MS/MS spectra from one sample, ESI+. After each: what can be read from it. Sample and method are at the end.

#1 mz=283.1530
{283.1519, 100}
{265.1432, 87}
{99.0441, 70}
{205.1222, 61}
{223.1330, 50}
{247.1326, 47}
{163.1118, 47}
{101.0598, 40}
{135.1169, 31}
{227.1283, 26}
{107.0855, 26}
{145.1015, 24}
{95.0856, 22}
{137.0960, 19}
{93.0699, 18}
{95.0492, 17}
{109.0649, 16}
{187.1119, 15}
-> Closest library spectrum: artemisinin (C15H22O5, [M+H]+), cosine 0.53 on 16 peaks; too weak to name it. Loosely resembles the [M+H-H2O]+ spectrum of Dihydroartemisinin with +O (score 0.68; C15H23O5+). Precursor loses H2O to 265.1432, 2 H2O to 247.1326, C2H4O2 to 223.1330, C6H10O4 to 137.0960. Small ions: 163.1118 C11H15O+, 145.1015 C11H13+, 137.0960 C9H13O+, 135.1169 C10H15+, 109.0649 C7H9O+, 107.0855 C8H11+, 101.0598 C5H9O2+, 99.0441 C5H7O2+, 95.0856 C7H11+, 95.0492 C6H7O+, 93.0699 C7H9+. RT 202 s.

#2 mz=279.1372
{279.1370, 100} precursor
{211.0755, 83} C14H11O2+ (loss of C5H8)
{237.0912, 74} C16H13O2+ (loss of C3H6)
{225.0913, 46} C15H13O2+ (loss of C4H6)
{135.0805, 20} C9H11O+ (loss of C10H8O)
{109.0650, 16} C7H9O+ (loss of C12H10O)
{117.0699, 16} C9H9+ (loss of C10H10O2)
{199.0754, 14} C13H11O2+ (loss of C6H8)
{107.0492, 13} C7H7O+ (loss of C12H12O)
{81.0701, 12} C6H9+ (loss of C13H10O2)
{132.0570, 10} C9H8O+•
{111.0806, 10} C7H11O+ (loss of C12H8O)
{131.0490, 10} C9H7O+ (loss of C10H12O)
{107.0858, 10} C8H11+ (loss of C11H8O2)
{149.0963, 9} C10H13O+ (loss of C9H6O)
{116.0621, 9} C9H8+•
{261.1511, 9}
{243.1387, 8}
-> Ion formula probably C19H19O2+. (p = 0.56). RT 207 s.
Candidates, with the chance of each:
5% Oc1ccc2cc1Oc1ccc(cc1)CCC(O)CCC=C2 as [M+H-H2O]+ (in silico)
4% Oc1ccc2cc1Oc1ccc(cc1)CCC=CC=CC2 as [M+H]+
3% Oc1ccc2cc1Oc1ccc(cc1)CCC=CC(O)CC2 as [M+H-H2O]+
88% not listed

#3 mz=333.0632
{333.0638, 100} precursor
{167.0705, 37} C9H11O3+ (loss of C3H3N4NaOS)
{137.0599, 30} C8H9O2+ (loss of C4H5N4NaO2S)
{149.0959, 20} C10H13O+ (loss of C2HN4NaO3S)
{119.0855, 18} C9H11+
{107.0855, 18} C8H11+
{145.1011, 17}
{93.0699, 16} C7H9+
{109.0648, 15} C7H9O+
{99.0441, 14} C5H7O2+
{95.0494, 14} C6H7O+
{81.0699, 13} C6H9+
{105.0702, 13} C8H9+
{135.0806, 12} C9H11O+ (loss of C3H3N4NaO3S)
{109.1015, 12} C8H13+
{171.1179, 12}
{275.1252, 11}
{179.0701, 11} C10H11O3+ (loss of C2H3N4NaOS)
-> [M+Na]+ of C12H14N4O4S; best candidate, uncertain: Sulfadimethoxine, COc1cc(NS(=O)(=O)c2ccc(N)cc2)nc(OC)n1. Class: Benzene and substituted derivatives. This ion alone may not settle the call. (p = 0.65). RT 208 s.

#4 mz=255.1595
{169.0861, 100} C9H13O3+ (loss of C5H10O)
{141.0911, 44} C8H13O2+ (loss of C6H10O2)
{181.0499, 39}
{123.0805, 22} C8H11O+ (loss of C6H12O3)
{151.0758, 19} C9H11O2+ (loss of C5H12O2)
{209.0806, 15}
{95.0857, 14} C7H11+ (loss of C7H12O4)
{85.0285, 13} C4H5O2+ (loss of C10H18O2)
{209.1535, 12} C13H21O2+ (loss of CH2O2)
{99.0440, 11} C5H7O2+ (loss of C9H16O2)
{255.1591, 11} precursor
{163.1118, 7} C11H15O+ (loss of C3H8O3)
{135.1170, 6} C10H15+ (loss of C4H8O4)
{121.1013, 6} C9H13+ (loss of C5H10O4)
{93.0699, 6} C7H9+ (loss of C7H14O4)
{153.1277, 6} C10H17O+ (loss of C4H6O3)
{81.0702, 5} C6H9+ (loss of C8H14O4)
{237.1485, 4} C14H21O3+ (loss of H2O)
-> C14H23O4+; most likely C14H22O4 as [M+H]+. No structure assigned. (p = 0.75). RT 209 s.

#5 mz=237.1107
{237.1100, 100} precursor
{139.0755, 19} C8H11O2+ (loss of C3H7NaO2)
{151.0754, 14} C9H11O2+ (loss of C2H7NaO2)
{219.1379, 11}
{123.0808, 7} C8H11O+ (loss of C3H7NaO3)
{109.0648, 7} C7H9O+ (loss of C4H9NaO3)
{93.0700, 6} C7H9+ (loss of C4H9NaO4)
{95.0855, 5} C7H11+ (loss of C4H7NaO4)
{99.0805, 5} C6H11O+ (loss of C5H7NaO3)
{149.0962, 5} C10H13O+ (loss of CH5NaO3)
{127.1118, 4} C8H15O+ (loss of C3H3NaO3)
{109.1010, 4} C8H13+ (loss of C3H5NaO4)
{131.0854, 4} C10H11+ (loss of CH7NaO4)
{121.1013, 4} C9H13+ (loss of C2H5NaO4)
{119.0853, 4} C9H11+ (loss of C2H7NaO4)
{173.1329, 4}
{135.0806, 4} C9H11O+ (loss of C2H7NaO3)
{145.1016, 3} C11H13+ (loss of H5NaO4)
-> Ion formula probably C11H18NaO4+. This ion alone may not settle the call. (p = 0.64). RT 212 s.

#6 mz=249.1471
{249.1468, 100} precursor
{189.1273, 13} C13H17O+ (loss of H5NaO2)
{163.1121, 12} C11H15O+ (loss of C2H7NaO2)
{231.1380, 11}
{145.1011, 11} C11H13+ (loss of C2H9NaO3)
{191.1068, 11}
{121.0651, 10} C8H9O+ (loss of C5H13NaO2)
{171.1169, 8} C13H15+ (loss of H7NaO3)
{133.1012, 8} C10H13+ (loss of C3H9NaO3)
{173.0958, 8}
{105.0698, 8} C8H9+ (loss of C5H13NaO3)
{109.0649, 8} C7H9O+ (loss of C6H13NaO2)
{107.0854, 8} C8H11+ (loss of C5H11NaO3)
{131.0855, 7} C10H11+ (loss of C3H11NaO3)
{135.0804, 7} C9H11O+ (loss of C4H11NaO2)
{119.0856, 7} C9H11+ (loss of C4H11NaO3)
{93.0699, 7} C7H9+ (loss of C6H13NaO3)
{149.0964, 6} C10H13O+ (loss of C3H9NaO2)
-> Ion formula probably C13H22NaO3+. This ion alone may not settle the call. (p = 0.79). RT 214 s.

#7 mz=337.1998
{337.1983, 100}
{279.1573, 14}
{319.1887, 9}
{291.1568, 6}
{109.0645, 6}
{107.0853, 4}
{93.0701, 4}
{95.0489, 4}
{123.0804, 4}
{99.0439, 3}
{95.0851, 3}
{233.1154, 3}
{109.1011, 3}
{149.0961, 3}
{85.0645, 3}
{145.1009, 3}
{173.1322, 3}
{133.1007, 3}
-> Ranked ion formulas (unconfirmed): C17H30NaO5+ 0.23. Precursor loses H2O to 319.1887, C2H6O to 291.1568. Small ions: 173.1322 C13H17+, 149.0961 C10H13O+, 145.1009 C11H13+, 133.1007 C10H13+, 123.0804 C8H11O+, 109.1011 C8H13+, 109.0645 C7H9O+, 107.0853 C8H11+, 99.0439 C5H7O2+, 95.0851 C7H11+, 95.0489 C6H7O+, 93.0701 C7H9+, 85.0645 C5H9O+. RT 217 s.

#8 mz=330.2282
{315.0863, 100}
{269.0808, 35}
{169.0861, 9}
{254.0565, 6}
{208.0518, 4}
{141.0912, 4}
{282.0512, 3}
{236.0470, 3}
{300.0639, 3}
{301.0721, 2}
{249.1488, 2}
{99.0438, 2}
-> The ion is C17H32NO5+. This scan alone may not settle the call. Some main peaks are unassigned, so the spectrum may be mixed. RT 217 s.

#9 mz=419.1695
{167.0701, 100} C9H11O3+
{330.1113, 80} C18H18O6+•
{315.0850, 77}
{401.2310, 71}
{125.0597, 60} C7H9O2+
{385.0732, 47}
{109.0651, 46} C7H9O+
{159.0795, 44}
{191.0706, 41} C11H11O3+
{125.0963, 40} C8H13O+
{81.0700, 36} C6H9+
{121.0649, 36} C8H9O+
{76.9498, 30}
-> [M+H]+ of C22H26O8; a weak lead is syringaresinol, COc1cc(C2OCC3C(c4cc(OC)c(O)c(OC)c4)OCC23)cc(OC)c1O or something close to it. Class: Furanoid lignans. (p = 0.60). RT 219 s.
Candidates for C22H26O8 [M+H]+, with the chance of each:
39% syringaresinol, COc1cc(C2OCC3C(c4cc(OC)c(O)c(OC)c4)OCC23)cc(OC)c1O
61% not listed

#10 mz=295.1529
{295.1524, 100} precursor
{249.1101, 53} C12H18NaO4+ (loss of C2H6O)
{209.1172, 14} C12H17O3+ (loss of C2H7NaO2)
{205.1201, 13} C11H18NaO2+ (loss of C3H6O3)
{95.0856, 10} C7H11+
{125.0964, 10} C8H13O+ (loss of C6H11NaO4)
{93.0700, 9} C7H9+
{99.0440, 9} C5H7O2+ (loss of C9H17NaO3)
{125.0598, 9} C7H9O2+ (loss of C7H15NaO3)
{191.1068, 8} C12H15O2+ (loss of C2H9NaO3)
{167.1067, 8} C10H15O2+ (loss of C4H9NaO3)
{153.0918, 8} C9H13O2+ (loss of C5H11NaO3)
{121.1013, 7} C9H13+ (loss of C5H11NaO5)
{277.1801, 7}
{149.0966, 7} C10H13O+ (loss of C4H11NaO4)
{259.1703, 7}
{123.0804, 7} C8H11O+ (loss of C6H13NaO4)
{127.1118, 7} C8H15O+ (loss of C6H9NaO4)
-> Ion formula probably C14H24NaO5+. This ion alone may not settle the call. (p = 0.88). RT 220 s.

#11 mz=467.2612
{467.2600, 100} precursor
{125.0963, 39} C8H13O+
{97.1014, 29} C7H13+
{149.0234, 25} C8H5O3+
{189.1122, 24} C9H17O4+
{245.1389, 22} C12H21O5+
{351.1776, 14} C17H28NaO6+ (loss of C6H12O2)
{449.2526, 13} C23H38NaO7+ (loss of H2O)
{107.0854, 13} C8H11+
{367.2119, 9} C20H31O6+ (loss of C3H9NaO2)
{265.1425, 8} C15H21O4+
{251.1260, 8} C12H20NaO4+
{223.1309, 8} C11H20NaO3+
{409.2181, 8}
{83.0858, 8} C6H11+
{135.0802, 8} C9H11O+
{365.1949, 7}
{307.1555, 6}
-> C23H40NaO8+; most likely C23H40O8 as [M+Na]+. No structure assigned. This scan alone may not settle the call. (p = 0.91). RT 224 s.

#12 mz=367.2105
{367.2106, 100} precursor
{267.1567, 28}
{117.0910, 20} C6H13O2+
{99.0444, 14} C5H7O2+
{225.1094, 13}
{349.1986, 12}
{123.0418, 11}
{95.0858, 8} C7H11+
{81.0702, 8} C6H9+
{99.0806, 7} C6H11O+
{93.0701, 7} C7H9+
{249.1478, 7} C15H21O3+ (loss of C5H10O3)
{109.0651, 7} C7H9O+
{107.0855, 6} C8H11+
{135.0807, 6} C9H11O+
{80.0236, 6}
{149.0961, 6} C10H13O+
{111.0805, 5} C7H11O+
-> Ion formula probably C20H31O6+. This scan alone may not settle the call. (p = 0.84). RT 225 s.

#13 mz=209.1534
{149.0598, 100}
{121.0648, 72} C8H9O+ (loss of C5H12O)
{135.0804, 62} C9H11O+ (loss of C4H10O)
{106.0414, 62} C7H6O+•
{93.0700, 43} C7H9+ (loss of C6H12O2)
{177.0546, 41}
{151.1118, 35} C10H15O+ (loss of C3H6O)
{123.0805, 34} C8H11O+ (loss of C5H10O)
{153.0909, 31} C9H13O2+ (loss of C4H8)
{125.0599, 31} C7H9O2+ (loss of C6H12)
{93.0335, 26} C6H5O+ (loss of C7H16O)
{91.0543, 25} C7H7+ (loss of C6H14O2)
{209.1536, 25} precursor
{107.0856, 23} C8H11+ (loss of C5H10O2)
{149.0961, 21} C10H13O+ (loss of C3H8O)
{133.1012, 20} C10H13+ (loss of C3H8O2)
{149.1326, 19} C11H17+ (loss of C2H4O2)
{95.0493, 18} C6H7O+ (loss of C7H14O)
-> C13H21O2+; most likely C13H20O2 as [M+H]+. No structure assigned. (p = 0.82). RT 227 s.
Candidates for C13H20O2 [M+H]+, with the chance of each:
10% CC(=O)C=CC12OC1(C)CCCC2(C)C
6% hydroxy-beta-ionone, CC(=O)C=CC1=C(C)CC(O)CC1(C)C
84% not listed

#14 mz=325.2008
{273.1852, 100}
{325.1993, 97} precursor
{255.1743, 64}
{290.2115, 60}
{161.0963, 48} C11H13O+ (loss of C7H16O4)
{133.1010, 45} C10H13+ (loss of C8H16O5)
{81.0701, 40} C6H9+
{135.1167, 39} C10H15+ (loss of C8H14O5)
{291.1957, 38}
{147.1167, 38} C11H15+ (loss of C7H14O5)
{175.1121, 37} C12H15O+ (loss of C6H14O4)
{121.1011, 37} C9H13+
{95.0856, 36} C7H11+
{171.1173, 35} C13H15+ (loss of C5H14O5)
{119.0856, 35} C9H11+
{105.0698, 35} C8H9+
{237.1638, 35}
{272.2005, 34}
-> Ion formula probably C18H29O5+. (p = 0.63). RT 232 s.

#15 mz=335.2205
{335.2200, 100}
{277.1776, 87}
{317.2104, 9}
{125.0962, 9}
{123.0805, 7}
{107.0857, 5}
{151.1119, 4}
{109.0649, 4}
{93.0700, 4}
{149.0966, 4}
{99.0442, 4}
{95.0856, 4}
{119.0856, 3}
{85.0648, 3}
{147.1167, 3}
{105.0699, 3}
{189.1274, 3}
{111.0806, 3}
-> Ion formula probably C20H31O4+. This scan alone may not settle the call. RT 233 s.

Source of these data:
Species named by the depositors: Homo sapiens
Mass spectrometer: Q Exactive
Run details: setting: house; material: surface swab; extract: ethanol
Title: Homechem LCMS data
